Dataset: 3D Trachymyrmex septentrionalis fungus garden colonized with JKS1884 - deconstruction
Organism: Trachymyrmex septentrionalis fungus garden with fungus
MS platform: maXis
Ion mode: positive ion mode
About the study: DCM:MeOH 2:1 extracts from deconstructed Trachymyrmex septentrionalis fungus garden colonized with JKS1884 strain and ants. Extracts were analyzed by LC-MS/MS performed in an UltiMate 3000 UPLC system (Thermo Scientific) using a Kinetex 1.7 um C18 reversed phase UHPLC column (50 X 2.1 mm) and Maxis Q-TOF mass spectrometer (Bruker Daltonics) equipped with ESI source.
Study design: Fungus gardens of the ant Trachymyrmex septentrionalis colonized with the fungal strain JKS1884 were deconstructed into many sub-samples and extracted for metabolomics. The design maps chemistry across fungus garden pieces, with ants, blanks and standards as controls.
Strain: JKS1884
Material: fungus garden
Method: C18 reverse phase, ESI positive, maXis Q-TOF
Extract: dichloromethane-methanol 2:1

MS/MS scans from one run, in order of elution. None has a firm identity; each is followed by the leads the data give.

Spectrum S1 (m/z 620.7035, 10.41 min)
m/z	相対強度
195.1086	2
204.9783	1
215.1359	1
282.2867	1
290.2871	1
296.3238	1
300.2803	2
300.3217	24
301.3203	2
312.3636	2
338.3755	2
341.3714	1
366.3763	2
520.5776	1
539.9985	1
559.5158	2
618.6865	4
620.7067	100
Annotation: Likely inorganic or metal-containing ion. This scan alone may not settle the call. Estimated probability 0.59.

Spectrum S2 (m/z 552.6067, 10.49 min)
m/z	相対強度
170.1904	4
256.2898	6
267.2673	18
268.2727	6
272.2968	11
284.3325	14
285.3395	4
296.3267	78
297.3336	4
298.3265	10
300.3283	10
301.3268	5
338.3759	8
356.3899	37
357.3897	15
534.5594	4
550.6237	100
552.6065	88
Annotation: Best ion formula, uncertain: C37H78NO+.

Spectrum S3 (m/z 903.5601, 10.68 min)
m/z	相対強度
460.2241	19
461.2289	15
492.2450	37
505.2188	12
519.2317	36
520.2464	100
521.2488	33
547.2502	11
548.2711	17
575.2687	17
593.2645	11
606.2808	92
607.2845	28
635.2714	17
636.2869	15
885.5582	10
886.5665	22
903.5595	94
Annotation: Best ion formula, uncertain: C55H75N4O7+. The call may need more than this one scan. Estimated probability 0.65.
Fragment ions: 903.5595 = C55H75N4O7+ precursor; 886.5665 = C55H74N4O6+•; 885.5582 = C55H73N4O6+ (H2O lost); 636.2869 = C38H40N2O7+•; 593.2645 = C36H37N2O6+; 575.2687 = C35H35N4O4+; 547.2502 = C36H35O5+; 519.2317 = C33H31N2O4+; 505.2188 = C28H31N3O6+•; 492.2450 = C35H30N3+; 460.2241 = C27H30N3O4+

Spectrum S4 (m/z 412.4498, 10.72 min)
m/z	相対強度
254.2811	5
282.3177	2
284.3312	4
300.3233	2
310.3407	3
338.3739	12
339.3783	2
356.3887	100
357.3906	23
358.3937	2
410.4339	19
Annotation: Best ion formula, uncertain: C27H58NO+. This scan alone may not settle the call. Estimated probability 0.72.
Fragment ions: 356.3887 = C23H50NO+ (C4H8 lost); 284.3312 = C19H42N+

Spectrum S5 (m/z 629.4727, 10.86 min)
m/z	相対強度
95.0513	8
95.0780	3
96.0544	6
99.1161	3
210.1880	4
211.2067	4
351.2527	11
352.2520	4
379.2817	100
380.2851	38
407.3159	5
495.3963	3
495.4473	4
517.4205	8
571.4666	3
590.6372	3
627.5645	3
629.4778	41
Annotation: Best ion formula, uncertain: C37H66NaO6+.
Fragment ions: 629.4778 = C37H66NaO6+ precursor; 379.2817 = C21H40NaO4+

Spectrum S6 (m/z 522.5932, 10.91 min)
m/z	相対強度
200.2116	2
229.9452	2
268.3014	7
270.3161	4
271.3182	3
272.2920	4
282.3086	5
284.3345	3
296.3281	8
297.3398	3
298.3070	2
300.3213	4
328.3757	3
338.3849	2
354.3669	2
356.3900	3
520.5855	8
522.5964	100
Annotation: Composition C36H76N+; not identified further. This scan alone may not settle the call.

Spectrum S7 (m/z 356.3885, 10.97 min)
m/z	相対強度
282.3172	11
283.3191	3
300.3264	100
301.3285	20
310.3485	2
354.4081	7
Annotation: Best ion formula, uncertain: C23H50NO+. Possibly formed in the source. Estimated probability 0.63.
Fragment ions: 300.3264 = C19H42NO+ (C4H8 lost); 282.3172 = C19H40N+ (C4H10O lost)

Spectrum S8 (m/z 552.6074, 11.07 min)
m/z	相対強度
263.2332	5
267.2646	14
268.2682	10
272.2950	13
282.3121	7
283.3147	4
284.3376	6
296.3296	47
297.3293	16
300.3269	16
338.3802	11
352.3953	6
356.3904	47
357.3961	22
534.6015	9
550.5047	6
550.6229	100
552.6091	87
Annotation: Best ion formula, uncertain: C37H78NO+.

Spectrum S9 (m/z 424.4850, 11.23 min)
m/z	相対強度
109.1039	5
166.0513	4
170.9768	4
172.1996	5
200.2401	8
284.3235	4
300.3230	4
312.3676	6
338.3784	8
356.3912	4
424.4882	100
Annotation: Best ion formula, uncertain: C29H62N+. This scan alone may not settle the call.

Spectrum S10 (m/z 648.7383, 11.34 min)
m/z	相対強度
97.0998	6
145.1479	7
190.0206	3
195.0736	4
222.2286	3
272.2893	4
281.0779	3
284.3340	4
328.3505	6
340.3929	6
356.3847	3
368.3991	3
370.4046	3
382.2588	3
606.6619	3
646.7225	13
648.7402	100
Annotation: Best ion formula, uncertain: C45H94N+.

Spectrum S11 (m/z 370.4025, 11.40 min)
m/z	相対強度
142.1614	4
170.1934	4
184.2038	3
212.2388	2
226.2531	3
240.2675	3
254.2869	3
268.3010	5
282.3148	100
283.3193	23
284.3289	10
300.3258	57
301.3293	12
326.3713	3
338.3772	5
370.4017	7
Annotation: Ranked ion formulas (unconfirmed): C24H52NO+ (47% of fragment height). If right, neutral C24H51NO, [M+H]+. Under C24H52NO+: main product ions: 338.3772 C23H48N+, 300.3258 C19H42NO+, 282.3148 C19H40N+, 268.3010 C18H38N+. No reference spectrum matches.

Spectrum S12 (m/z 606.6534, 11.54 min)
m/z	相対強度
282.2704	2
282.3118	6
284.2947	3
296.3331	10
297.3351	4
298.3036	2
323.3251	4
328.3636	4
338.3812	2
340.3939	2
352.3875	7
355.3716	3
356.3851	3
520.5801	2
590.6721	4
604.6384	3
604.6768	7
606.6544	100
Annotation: Best ion formula, uncertain: C41H84NO+.

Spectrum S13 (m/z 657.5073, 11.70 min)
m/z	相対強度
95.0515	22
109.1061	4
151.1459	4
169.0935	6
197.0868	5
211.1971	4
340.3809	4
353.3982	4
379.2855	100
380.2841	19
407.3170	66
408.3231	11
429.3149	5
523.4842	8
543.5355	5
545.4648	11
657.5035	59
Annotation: Best ion formula, uncertain: C39H70NaO6+.
Fragment ions: 657.5035 = C39H70NaO6+ precursor; 523.4842 = C35H64NaO+; 407.3170 = C25H43O4+; 379.2855 = C23H39O4+

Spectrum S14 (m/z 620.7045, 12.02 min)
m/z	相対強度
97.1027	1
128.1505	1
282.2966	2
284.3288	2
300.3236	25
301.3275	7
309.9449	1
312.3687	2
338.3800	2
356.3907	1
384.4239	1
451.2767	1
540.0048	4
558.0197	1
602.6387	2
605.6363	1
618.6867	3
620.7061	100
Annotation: Likely inorganic or metal-containing ion. This scan alone may not settle the call. Estimated probability 0.74.

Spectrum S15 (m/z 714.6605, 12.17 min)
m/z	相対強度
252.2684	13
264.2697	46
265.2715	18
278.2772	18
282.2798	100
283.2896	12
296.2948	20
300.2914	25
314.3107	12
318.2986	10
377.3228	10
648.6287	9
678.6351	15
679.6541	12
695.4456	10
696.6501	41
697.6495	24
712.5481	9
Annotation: Precursor loses H2O to 696.6501. Ranked ion formulas (unconfirmed): C43H88NO6+ (53% of fragment height). Under C43H88NO6+: peaks explained: 696.6501 C43H86NO5+, 648.6287 C42H82NO3+, 377.3228 C28H41+, 300.2914 C18H38NO2+, 296.2948 C19H38NO+, 282.2798 C18H36NO+, 264.2697 C18H34N+, 252.2684 C17H34N+. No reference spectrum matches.

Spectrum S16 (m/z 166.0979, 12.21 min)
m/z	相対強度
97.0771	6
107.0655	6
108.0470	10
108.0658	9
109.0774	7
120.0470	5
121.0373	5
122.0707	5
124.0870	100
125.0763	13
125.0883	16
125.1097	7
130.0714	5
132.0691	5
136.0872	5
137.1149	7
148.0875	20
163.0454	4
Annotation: Likely formula C8H11N3O ([M+H]+, ion C8H12N3O+). This scan alone may not settle the call. Estimated probability 0.72.
Fragment ions: 148.0875 = C8H10N3+ (H2O lost); 136.0872 = C7H10N3+ (CH2O lost); 124.0870 = C6H10N3+ (C2H2O lost); 122.0707 = C6H8N3+ (C2H4O lost); 97.0771 = C5H9N2+ (C3H3NO lost)

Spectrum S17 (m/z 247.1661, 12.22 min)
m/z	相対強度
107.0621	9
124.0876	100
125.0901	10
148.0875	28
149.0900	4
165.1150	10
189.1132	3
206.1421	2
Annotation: Best ion formula, uncertain: C12H19N6+. Estimated probability 0.74.
Fragment ions: 148.0875 = C8H10N3+ (C4H9N3 lost); 124.0876 = C6H10N3+

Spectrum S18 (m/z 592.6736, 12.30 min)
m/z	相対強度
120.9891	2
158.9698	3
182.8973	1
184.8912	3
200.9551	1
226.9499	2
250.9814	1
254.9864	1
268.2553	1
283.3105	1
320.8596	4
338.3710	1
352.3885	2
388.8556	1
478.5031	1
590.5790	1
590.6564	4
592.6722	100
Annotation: Likely inorganic or metal-containing ion. Estimated probability 0.65.

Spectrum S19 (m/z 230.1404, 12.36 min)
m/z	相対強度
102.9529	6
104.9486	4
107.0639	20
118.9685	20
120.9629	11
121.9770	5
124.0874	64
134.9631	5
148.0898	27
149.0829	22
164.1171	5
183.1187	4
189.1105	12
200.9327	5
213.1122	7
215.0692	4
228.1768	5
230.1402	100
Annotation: Composition C12H16N5+; not identified further. This scan alone may not settle the call.

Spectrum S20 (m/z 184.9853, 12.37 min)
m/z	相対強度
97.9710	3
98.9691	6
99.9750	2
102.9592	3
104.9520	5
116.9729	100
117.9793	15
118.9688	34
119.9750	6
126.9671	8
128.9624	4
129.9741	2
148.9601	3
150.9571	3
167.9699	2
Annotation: Likely inorganic or metal-containing ion. Estimated probability 0.80.

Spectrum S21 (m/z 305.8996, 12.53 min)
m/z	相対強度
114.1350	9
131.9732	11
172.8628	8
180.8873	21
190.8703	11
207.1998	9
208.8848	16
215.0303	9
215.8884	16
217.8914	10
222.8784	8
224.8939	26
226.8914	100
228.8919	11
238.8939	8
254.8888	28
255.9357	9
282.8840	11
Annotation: Likely inorganic or metal-containing ion. Estimated probability 0.65.

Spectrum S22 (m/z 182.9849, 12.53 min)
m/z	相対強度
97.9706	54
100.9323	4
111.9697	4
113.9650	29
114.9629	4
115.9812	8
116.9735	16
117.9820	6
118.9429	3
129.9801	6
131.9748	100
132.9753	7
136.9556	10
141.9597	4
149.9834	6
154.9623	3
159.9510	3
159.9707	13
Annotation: Likely inorganic or metal-containing ion. Estimated probability 0.80.
